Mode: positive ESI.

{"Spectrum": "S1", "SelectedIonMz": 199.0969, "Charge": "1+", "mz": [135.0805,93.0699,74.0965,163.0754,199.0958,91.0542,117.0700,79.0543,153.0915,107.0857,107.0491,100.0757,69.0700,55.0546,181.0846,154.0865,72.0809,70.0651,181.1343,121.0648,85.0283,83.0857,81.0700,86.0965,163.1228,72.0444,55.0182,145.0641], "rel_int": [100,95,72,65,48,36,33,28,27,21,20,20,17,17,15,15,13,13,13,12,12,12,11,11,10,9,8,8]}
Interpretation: Precursor loses 2 H2O to 163.0754, CH2O2 to 153.0915, CH2O2 + H2O to 135.0805. Low-mass fragments fit 154.0865 C8H12NO2+, 153.0915 C9H13O2+, 135.0805 C9H11O+, 121.0648 C8H9O+, 107.0857 C8H11+, 107.0491 C7H7O+, 93.0699 C7H9+, 91.0542 C7H7+, 85.0283 C4H5O2+, 83.0857 C6H11+, 81.0700 C6H9+, 79.0543 C6H7+, 70.0651 C4H8N+, 69.0700 C5H9+, 55.0546 C4H7+, 55.0182 C3H3O+. Observed at 139 s.

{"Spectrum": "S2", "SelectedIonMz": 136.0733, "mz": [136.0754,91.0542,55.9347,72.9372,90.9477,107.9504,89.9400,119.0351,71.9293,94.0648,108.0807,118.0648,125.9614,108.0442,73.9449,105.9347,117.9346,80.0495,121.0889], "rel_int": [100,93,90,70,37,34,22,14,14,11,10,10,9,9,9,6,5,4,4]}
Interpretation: The ion is C8H10NO+. Observed at 136 s.

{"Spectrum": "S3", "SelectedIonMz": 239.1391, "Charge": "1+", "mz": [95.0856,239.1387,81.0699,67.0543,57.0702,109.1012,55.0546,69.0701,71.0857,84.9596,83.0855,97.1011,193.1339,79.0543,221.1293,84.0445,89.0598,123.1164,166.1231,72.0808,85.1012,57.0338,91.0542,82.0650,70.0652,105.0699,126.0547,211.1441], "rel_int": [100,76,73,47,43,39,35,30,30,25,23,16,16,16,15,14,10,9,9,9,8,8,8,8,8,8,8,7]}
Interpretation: [M+H]+ of C12H18N2O3, probably Secobarbital, C=CCC1(C(C)CCC)C(O)=NC(=O)N=C1O. Observed at 97 s.
Candidates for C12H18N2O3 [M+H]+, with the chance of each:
  Secobarbital, C=CCC1(C(C)CCC)C(O)=NC(=O)N=C1O, p=0.78
  CCC1(C(C)=CC(C)C)C(=O)NC(=O)NC1=O, p=0.05
  other, p=0.17
Fragment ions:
  55.0546 C4H7+
  57.0338 C3H5O+
  57.0702 C4H9+
  67.0543 C5H7+
  69.0701 C5H9+
  70.0652 C4H8N+
  71.0857 C5H11+ (piece *C(C)CCC)
  72.0808 C4H10N+
  79.0543 C6H7+
  81.0699 C6H9+
  82.0650 C5H8N+
  83.0855 C6H11+
  84.0445 C4H6NO+
  85.1012 C6H13+
  91.0542 C7H7+
  95.0856 C7H11+
  97.1011 C7H13+
  105.0699 C8H9+
  109.1012 C8H13+
  123.1164 C9H15+
  126.0547 C6H8NO2+
  166.1231 C10H16NO+
  193.1339 C11H17N2O+
  211.1441 C11H19N2O2+
  221.1293 C12H17N2O2+
  239.1387 C12H19N2O3+ (precursor)

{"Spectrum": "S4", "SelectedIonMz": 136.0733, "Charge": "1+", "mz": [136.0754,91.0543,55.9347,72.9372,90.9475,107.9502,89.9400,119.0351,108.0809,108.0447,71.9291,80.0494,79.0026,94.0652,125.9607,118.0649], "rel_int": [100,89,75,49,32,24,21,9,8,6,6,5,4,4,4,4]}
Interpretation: The ion is C8H10NO+. Observed at 103 s.

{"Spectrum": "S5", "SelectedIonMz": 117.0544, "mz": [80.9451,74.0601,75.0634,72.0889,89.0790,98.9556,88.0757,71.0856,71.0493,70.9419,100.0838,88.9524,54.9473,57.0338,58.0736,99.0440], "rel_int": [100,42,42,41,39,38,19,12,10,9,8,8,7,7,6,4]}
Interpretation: The ion is C5H9O3+. May be an in-source fragment. Observed at 100 s.

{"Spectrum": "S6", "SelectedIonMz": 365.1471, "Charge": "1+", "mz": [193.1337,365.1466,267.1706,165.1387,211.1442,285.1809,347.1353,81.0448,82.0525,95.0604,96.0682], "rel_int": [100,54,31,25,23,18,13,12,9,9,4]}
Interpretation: Precursor loses HPO3 to 285.1809, H3PO4 to 267.1706. Low-mass fragments fit 165.1387 C10H17N2+, 95.0604 C5H7N2+, 81.0448 C4H5N2+. Tentative formulas, best first: C14H26N2O7P+ (90% of fragment height). Observed at 147 s.

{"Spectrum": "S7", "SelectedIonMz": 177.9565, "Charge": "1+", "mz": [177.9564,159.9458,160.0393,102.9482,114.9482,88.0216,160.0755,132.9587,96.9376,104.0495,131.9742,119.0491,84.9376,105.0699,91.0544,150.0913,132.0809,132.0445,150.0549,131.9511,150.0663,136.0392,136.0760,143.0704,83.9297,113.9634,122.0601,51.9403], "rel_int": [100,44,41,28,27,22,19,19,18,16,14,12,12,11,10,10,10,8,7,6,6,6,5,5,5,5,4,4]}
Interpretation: Likely iron adduct ion: FeC3H6O5+. Observed at 108 s.

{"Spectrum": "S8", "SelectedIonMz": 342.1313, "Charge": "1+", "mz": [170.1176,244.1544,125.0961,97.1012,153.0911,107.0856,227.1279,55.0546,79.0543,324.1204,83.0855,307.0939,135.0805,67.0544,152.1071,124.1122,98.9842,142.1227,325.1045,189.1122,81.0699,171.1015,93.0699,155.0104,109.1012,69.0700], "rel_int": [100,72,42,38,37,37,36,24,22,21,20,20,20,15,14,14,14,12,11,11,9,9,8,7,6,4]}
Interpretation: Tentative composition C14H25KNO6+. Another ion of the same compound would help confirm this. Observed at 149 s.
Fragment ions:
  55.0546 C4H7+
  67.0544 C5H7+
  69.0700 C5H9+
  79.0543 C6H7+
  81.0699 C6H9+
  83.0855 C6H11+
  93.0699 C7H9+
  97.1012 C7H13+
  98.9842 C2H4KO2+
  107.0856 C8H11+
  109.1012 C8H13+
  124.1122 C8H14N+
  125.0961 C8H13O+
  135.0805 C9H11O+
  142.1227 C8H16NO+
  152.1071 C9H14NO+
  153.0911 C9H13O2+
  155.0104 C5H8KO3+
  170.1176 C9H16NO2+
  171.1015 C9H15O3+
  189.1122 C9H17O4+
  227.1279 C12H19O4+
  244.1544 C12H22NO4+
  307.0939 C14H20KO5+
  324.1204 C14H23KNO5+
  325.1045 C14H22KO6+

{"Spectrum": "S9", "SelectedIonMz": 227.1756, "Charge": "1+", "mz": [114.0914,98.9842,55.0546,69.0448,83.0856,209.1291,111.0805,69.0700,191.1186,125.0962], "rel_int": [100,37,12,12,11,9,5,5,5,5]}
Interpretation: Tentative composition C12H23N2O2+. Observed at 148 s.
Fragment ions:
  55.0546 C4H7+
  69.0448 C3H5N2+
  69.0700 C5H9+
  83.0856 C6H11+
  111.0805 C7H11O+
  114.0914 C6H12NO+
  125.0962 C8H13O+

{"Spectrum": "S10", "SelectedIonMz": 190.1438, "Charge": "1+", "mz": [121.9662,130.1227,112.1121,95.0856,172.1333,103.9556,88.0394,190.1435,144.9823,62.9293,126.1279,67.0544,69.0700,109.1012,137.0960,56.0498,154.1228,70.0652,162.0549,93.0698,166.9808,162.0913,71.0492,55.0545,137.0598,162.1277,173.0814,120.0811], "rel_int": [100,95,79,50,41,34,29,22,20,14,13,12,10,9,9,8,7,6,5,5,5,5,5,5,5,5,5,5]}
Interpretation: C9H20NO3+; most likely C9H19NO3 as [M+H]+. No structure assigned. Class: Carboxylic acids and derivatives. Observed at 148 s.
Candidates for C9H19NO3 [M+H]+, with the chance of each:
  CCCCCC(O)C(N)CC(=O)O (in silico), p=0.19
  CCCCC(O)CC(N)CC(=O)O (in silico), p=0.03
  other, p=0.78
Fragment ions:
  55.0545 C4H7+
  56.0498 C3H6N+
  67.0544 C5H7+
  69.0700 C5H9+
  70.0652 C4H8N+
  71.0492 C4H7O+
  88.0394 C3H6NO2+
  93.0698 C7H9+
  95.0856 C7H11+
  109.1012 C8H13+
  112.1121 C7H14N+
  120.0811 C8H10N+
  126.1279 C8H16N+
  130.1227 C7H16NO+
  137.0960 C9H13O+
  154.1228 C9H16NO+
  172.1333 C9H18NO2+
  190.1435 C9H20NO3+ (precursor)

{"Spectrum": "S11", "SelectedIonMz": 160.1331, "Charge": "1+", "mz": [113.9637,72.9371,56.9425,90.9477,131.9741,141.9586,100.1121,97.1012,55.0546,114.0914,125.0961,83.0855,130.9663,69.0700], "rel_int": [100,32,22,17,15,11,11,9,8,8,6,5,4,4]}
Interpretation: Tentative composition C8H18NO2+. Much of the strong signal is not assigned to this ion. Observed at 112 s.

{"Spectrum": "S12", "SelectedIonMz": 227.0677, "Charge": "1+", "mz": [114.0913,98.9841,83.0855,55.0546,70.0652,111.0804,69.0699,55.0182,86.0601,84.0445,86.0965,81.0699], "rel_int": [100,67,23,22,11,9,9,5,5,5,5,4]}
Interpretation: Low-mass fragments fit 83.0855 C6H11+, 70.0652 C4H8N+, 69.0699 C5H9+, 55.0546 C4H7+. Observed at 138 s.

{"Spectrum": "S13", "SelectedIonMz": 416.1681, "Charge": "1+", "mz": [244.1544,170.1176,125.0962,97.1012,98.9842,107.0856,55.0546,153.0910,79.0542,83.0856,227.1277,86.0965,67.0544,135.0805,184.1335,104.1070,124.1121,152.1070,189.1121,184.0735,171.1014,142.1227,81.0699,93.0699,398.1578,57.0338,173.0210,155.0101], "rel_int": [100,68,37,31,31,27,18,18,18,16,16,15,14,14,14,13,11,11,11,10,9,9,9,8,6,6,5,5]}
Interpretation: Low-mass fragments fit 171.1014 C9H15O3+, 170.1176 C9H16NO2+, 153.0910 C9H13O2+, 152.1070 C9H14NO+, 142.1227 C8H16NO+, 135.0805 C9H11O+, 125.0962 C8H13O+, 124.1121 C8H14N+, 107.0856 C8H11+, 104.1070 C5H14NO+, 97.1012 C7H13+, 93.0699 C7H9+, 86.0965 C5H12N+, 83.0856 C6H11+, 81.0699 C6H9+, 79.0542 C6H7+, 67.0544 C5H7+, 57.0338 C3H5O+, 55.0546 C4H7+. Tentative formulas, best first: C15H31NO10P+ (100% of fragment height); C20H27NNaO7+ (100% of fragment height). Observed at 150 s.

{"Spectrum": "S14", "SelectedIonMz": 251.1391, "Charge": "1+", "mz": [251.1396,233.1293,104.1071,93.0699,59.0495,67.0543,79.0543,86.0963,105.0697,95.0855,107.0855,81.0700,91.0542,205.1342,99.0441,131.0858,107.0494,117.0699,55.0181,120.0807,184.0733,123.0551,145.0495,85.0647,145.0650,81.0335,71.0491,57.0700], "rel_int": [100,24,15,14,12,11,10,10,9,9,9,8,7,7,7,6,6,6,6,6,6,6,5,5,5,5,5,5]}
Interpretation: [M+H]+ of C13H18N2O3; best candidate, uncertain: Heptabarb, CCC1(C2=CCCCCC2)C(=O)NC(=O)NC1=O. Observed at 147 s.
Candidates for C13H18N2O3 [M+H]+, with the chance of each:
  Heptabarb, CCC1(C2=CCCCCC2)C(=O)NC(=O)NC1=O, p=0.67
  other, p=0.33
Fragment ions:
  55.0181 C3H3O+
  57.0700 C4H9+
  59.0495 C3H7O+
  67.0543 C5H7+
  71.0491 C4H7O+
  79.0543 C6H7+
  81.0335 C5H5O+
  81.0700 C6H9+
  85.0647 C5H9O+
  86.0963 C5H12N+
  91.0542 C7H7+
  93.0699 C7H9+
  95.0855 C7H11+
  99.0441 C5H7O2+
  104.1071 C5H14NO+
  105.0697 C8H9+
  107.0494 C7H7O+
  107.0855 C8H11+
  117.0699 C9H9+
  120.0807 C8H10N+
  123.0551 C6H7N2O+
  131.0858 C10H11+
  145.0650 C10H9O+
  205.1342 C12H17N2O+
  233.1293 C13H17N2O2+
  251.1396 C13H19N2O3+ (precursor)

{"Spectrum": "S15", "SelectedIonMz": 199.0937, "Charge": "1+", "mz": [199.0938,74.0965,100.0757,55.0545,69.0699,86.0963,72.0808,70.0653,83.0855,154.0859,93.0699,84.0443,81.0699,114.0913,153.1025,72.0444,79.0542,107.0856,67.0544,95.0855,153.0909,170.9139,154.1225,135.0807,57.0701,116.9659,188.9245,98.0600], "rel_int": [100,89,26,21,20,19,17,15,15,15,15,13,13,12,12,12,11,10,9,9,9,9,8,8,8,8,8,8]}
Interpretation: Low-mass fragments fit 154.0859 C8H12NO2+, 153.1025 C8H13N2O+, 83.0855 C6H11+, 70.0653 C4H8N+, 69.0699 C5H9+, 57.0701 C4H9+, 55.0545 C4H7+. Observed at 102 s.

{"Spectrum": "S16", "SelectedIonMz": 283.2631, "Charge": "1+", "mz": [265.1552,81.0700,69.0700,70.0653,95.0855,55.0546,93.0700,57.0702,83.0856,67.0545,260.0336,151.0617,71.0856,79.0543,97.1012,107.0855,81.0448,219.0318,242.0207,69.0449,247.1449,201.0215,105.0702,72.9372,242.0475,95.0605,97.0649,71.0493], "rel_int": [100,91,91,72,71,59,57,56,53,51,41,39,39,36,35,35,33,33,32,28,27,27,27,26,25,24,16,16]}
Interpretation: Low-mass fragments fit 97.1012 C7H13+, 97.0649 C6H9O+, 95.0855 C7H11+, 83.0856 C6H11+, 81.0700 C6H9+, 81.0448 C4H5N2+, 79.0543 C6H7+, 71.0856 C5H11+, 71.0493 C4H7O+, 70.0653 C4H8N+, 69.0700 C5H9+, 69.0449 C3H5N2+, 67.0545 C5H7+, 57.0702 C4H9+, 55.0546 C4H7+. Observed at 142 s.

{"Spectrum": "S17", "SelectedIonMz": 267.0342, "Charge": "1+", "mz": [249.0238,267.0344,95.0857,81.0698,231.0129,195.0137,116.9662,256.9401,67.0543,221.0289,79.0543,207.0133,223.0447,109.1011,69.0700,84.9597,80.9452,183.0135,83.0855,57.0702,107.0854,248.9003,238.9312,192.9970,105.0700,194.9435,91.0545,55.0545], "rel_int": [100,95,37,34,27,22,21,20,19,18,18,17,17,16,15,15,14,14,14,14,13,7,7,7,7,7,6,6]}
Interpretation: Precursor loses H2O to 249.0238, 2 H2O to 231.0129, CH2O2 to 221.0289, C2H4O2 to 207.0133. Tentative formulas, best first: C8H11O10+ (78% of fragment height); C14H13Cl2O+ (54% of fragment height). Under C8H11O10+: main product ions: 249.0238 C8H9O9+, 231.0129 C8H7O8+, 223.0447 C7H11O8+, 221.0289 C7H9O8+, 207.0133 C6H7O8+, 195.0137 C5H7O8+, 192.9970 C5H5O8+, 183.0135 C4H7O8+, 67.0543 C5H7+, 57.0702 C4H9+, 55.0545 C4H7+. Observed at 123 s.

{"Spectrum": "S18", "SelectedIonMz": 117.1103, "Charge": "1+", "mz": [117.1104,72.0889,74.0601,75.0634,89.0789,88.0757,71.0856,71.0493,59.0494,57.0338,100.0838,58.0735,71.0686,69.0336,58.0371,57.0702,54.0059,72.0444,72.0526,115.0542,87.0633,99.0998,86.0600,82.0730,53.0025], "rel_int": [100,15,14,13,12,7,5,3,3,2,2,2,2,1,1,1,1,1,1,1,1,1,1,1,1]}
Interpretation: Precursor loses NH3 to 100.0838, C2H4 to 89.0789, C3H6 to 75.0634, CH3NO to 72.0889. Observed at 146 s.

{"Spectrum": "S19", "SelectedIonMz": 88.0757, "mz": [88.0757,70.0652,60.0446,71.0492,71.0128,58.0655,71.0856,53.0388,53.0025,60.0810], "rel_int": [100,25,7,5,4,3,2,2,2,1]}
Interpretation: C4H10NO+; most likely C4H9NO as [M+H]+. No structure assigned. A better scan would help confirm this. Observed at 111 s.
Candidates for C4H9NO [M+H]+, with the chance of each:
  2-(1-Aziridinyl)ethanol, OCCN1CC1, p=0.08
  pyrrolidin-3-ol, OC1CCNC1, p=0.04
  other, p=0.88
Fragment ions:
  53.0388 C4H5+
  58.0655 C3H8N+
  60.0446 C2H6NO+
  60.0810 C3H10N+
  70.0652 C4H8N+
  71.0492 C4H7O+
  88.0757 C4H10NO+ (precursor)

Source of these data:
Acquired on: Q Exactive
Study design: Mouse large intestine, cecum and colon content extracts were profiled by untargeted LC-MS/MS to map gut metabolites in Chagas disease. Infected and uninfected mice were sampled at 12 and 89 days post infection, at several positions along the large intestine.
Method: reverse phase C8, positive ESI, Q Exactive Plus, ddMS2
Run type: blank
Title: Mice GIMap Large-Intestine Positive
Accession: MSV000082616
